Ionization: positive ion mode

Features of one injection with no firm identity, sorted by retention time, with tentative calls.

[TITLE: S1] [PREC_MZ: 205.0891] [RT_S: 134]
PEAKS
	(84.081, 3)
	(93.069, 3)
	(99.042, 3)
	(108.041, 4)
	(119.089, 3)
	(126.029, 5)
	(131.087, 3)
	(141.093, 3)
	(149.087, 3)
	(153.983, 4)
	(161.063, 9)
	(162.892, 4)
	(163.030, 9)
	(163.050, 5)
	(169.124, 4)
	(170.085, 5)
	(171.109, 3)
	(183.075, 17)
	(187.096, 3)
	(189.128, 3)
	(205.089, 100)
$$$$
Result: Neutral losses: C3H2O3 to 119.089.

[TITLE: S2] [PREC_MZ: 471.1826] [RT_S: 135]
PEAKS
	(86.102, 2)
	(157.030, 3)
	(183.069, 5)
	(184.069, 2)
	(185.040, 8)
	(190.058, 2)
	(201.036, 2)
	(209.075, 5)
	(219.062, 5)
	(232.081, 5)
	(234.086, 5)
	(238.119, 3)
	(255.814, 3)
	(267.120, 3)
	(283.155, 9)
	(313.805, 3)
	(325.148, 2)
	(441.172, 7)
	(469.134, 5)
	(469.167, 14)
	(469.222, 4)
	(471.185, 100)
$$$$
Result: Tentative composition C20H32NaO11+. Another ion of the same compound would help confirm this.

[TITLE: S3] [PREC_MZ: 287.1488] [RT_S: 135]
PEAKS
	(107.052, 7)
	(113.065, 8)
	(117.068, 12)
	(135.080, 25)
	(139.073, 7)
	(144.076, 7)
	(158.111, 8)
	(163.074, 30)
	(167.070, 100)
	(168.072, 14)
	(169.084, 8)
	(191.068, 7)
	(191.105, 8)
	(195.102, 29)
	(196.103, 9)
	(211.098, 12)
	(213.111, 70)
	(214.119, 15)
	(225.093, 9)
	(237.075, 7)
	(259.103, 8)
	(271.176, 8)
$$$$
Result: Tentative composition C14H23O6+. (p = 0.61).
Annotated peaks: 135.080 C9H11O+; 167.070 C9H11O3+; 195.102 C11H15O3+ (loss of C3H8O3)

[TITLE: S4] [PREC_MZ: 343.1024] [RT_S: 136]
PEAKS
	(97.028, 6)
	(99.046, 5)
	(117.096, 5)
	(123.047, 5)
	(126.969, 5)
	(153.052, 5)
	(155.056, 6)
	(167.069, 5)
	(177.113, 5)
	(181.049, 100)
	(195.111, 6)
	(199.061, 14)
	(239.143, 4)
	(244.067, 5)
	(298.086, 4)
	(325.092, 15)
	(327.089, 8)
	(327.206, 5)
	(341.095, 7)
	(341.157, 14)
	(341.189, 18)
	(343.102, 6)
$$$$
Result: Likely formula C15H18O9 ([M+H]+, ion C15H19O9+). (p = 0.72).
Annotated peaks: 97.028 C5H5O2+; 181.049 C9H9O4+; 199.061 C9H11O5+; 325.092 C15H17O8+ (loss of H2O); 343.102 C15H19O9+ (precursor)

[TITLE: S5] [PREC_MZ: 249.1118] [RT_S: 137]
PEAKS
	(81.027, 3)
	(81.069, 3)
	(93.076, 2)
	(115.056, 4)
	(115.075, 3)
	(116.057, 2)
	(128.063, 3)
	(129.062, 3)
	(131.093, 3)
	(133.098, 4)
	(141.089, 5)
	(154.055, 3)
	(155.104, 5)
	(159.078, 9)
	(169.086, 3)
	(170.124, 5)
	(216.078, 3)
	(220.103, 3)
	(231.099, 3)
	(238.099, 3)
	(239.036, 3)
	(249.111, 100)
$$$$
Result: The ion is C14H17O4+. A better scan would help confirm this.

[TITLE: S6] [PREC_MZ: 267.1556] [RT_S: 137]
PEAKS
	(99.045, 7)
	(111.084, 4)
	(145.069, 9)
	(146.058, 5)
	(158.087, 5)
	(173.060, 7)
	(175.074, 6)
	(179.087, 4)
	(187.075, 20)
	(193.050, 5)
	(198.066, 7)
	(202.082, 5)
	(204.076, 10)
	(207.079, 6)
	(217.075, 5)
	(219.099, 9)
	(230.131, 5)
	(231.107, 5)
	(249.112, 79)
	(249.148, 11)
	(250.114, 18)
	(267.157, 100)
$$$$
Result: Tentative composition C13H24NaO4+. A better scan would help confirm this.

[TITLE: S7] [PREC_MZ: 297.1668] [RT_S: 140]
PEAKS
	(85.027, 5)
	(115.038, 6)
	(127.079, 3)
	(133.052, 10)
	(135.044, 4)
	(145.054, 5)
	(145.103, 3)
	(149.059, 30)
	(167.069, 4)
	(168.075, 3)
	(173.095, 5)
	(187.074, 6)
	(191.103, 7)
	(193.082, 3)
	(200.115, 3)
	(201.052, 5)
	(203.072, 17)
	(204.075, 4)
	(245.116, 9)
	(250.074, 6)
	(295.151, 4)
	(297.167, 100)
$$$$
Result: Low-mass fragments fit 115.038 C5H7O3+.

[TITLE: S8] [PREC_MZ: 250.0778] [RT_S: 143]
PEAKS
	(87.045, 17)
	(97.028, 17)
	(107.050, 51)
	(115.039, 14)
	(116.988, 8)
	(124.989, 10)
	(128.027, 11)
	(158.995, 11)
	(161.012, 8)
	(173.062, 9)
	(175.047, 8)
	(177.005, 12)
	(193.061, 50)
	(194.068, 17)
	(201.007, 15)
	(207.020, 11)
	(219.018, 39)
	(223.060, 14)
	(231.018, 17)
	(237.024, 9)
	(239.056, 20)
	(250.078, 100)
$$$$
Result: No confident match or formula.

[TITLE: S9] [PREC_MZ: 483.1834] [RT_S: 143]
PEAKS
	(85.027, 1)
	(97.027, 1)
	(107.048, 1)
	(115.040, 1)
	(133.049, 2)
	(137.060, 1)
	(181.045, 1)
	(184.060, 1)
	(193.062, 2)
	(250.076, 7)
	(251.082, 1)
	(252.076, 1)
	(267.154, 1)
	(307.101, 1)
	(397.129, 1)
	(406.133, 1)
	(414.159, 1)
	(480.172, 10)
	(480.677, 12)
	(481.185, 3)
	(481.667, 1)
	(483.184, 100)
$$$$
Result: The ion is C21H32NaO11+. Another ion of the same compound would help confirm this.

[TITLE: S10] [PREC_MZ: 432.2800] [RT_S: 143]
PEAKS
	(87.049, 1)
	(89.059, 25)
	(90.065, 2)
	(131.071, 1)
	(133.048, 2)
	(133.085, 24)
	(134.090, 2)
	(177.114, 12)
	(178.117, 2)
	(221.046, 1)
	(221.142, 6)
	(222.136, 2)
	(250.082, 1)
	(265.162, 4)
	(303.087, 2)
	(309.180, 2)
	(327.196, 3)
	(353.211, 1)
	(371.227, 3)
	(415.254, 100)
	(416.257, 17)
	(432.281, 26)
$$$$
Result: [M+NH4]+ of C18H38O10, probably Nonaethylene glycol, OCCOCCOCCOCCOCCOCCOCCOCCOCCO. Class: Organooxygen compounds. (p = 0.87).
Annotated peaks: 89.059 C4H9O2+ (piece *CCOCCO); 133.085 C6H13O3+ (piece *CCOCCOCCO); 177.114 C11H15NO+•; 415.254 C18H39O10+ (loss of NH3); 432.281 C18H42NO10+ (precursor)
Structure candidates for C18H38O10 [M+NH4]+, most likely first: Nonaethylene glycol, OCCOCCOCCOCCOCCOCCOCCOCCOCCO 0.87; other 0.13

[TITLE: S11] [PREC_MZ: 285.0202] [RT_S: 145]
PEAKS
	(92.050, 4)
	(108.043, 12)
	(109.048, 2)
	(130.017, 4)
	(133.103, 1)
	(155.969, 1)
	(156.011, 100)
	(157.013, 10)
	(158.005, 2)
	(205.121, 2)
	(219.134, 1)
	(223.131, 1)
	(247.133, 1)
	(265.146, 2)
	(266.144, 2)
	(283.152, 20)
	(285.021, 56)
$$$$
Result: [M+H]+ of C10H9ClN4O2S, probably Sulfachloropyridazine, Nc1ccc(S(=O)(=O)Nc2ccc(Cl)nn2)cc1. Class: Benzene and substituted derivatives. (p = 0.89).
Annotated peaks: 130.017 C4H5ClN3+ (piece *Nc1ccc(Cl)nn1); 156.011 C6H6NO2S+ (piece *S(=O)(=O)c1ccc(N)cc1); 285.021 C10H10ClN4O2S+ (precursor)
Structure candidates for C10H9ClN4O2S [M+H]+, most likely first: Sulfachloropyridazine, Nc1ccc(S(=O)(=O)Nc2ccc(Cl)nn2)cc1 0.89; Sulfaclozine, Nc1ccc(S(=O)(=O)Nc2cncc(Cl)n2)cc1 0.04; other 0.07

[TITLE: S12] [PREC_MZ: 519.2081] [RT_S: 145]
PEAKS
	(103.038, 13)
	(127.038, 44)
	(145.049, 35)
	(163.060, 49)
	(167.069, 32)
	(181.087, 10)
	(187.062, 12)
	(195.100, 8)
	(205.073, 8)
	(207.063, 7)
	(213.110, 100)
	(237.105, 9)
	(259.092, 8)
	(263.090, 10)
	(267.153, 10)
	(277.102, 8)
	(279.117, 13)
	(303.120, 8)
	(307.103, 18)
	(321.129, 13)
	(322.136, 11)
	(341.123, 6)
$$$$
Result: Candidate ion formulas, none certain: C24H31N4O9+ (93% of fragment height). Low-mass fragments fit 145.049 C6H9O4+, 103.038 C4H7O3+.

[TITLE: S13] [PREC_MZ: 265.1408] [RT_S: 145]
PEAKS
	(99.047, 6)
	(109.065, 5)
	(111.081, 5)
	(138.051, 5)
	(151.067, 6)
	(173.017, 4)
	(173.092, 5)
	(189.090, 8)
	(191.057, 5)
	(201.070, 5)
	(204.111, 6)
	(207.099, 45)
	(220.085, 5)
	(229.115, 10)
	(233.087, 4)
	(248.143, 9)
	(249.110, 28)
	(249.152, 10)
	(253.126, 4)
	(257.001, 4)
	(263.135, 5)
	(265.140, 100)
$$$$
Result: Tentative composition C13H22NaO4+.

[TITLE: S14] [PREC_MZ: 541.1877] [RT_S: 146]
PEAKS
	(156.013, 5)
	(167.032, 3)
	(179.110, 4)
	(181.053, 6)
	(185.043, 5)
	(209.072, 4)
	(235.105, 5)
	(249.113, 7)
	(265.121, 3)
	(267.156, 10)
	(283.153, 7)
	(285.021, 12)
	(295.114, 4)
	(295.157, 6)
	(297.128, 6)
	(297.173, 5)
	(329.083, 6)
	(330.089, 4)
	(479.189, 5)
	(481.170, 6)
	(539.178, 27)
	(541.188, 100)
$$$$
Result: Tentative composition C23H34NaO13+. A better scan would help confirm this.

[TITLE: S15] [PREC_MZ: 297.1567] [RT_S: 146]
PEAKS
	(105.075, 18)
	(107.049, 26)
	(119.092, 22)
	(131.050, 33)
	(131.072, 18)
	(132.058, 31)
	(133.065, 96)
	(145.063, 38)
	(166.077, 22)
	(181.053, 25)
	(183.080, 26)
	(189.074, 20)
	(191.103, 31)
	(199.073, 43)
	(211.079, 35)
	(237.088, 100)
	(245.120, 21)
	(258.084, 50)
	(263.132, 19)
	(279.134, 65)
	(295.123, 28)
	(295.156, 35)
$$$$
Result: Low-mass fragments fit 107.049 C7H7O+.
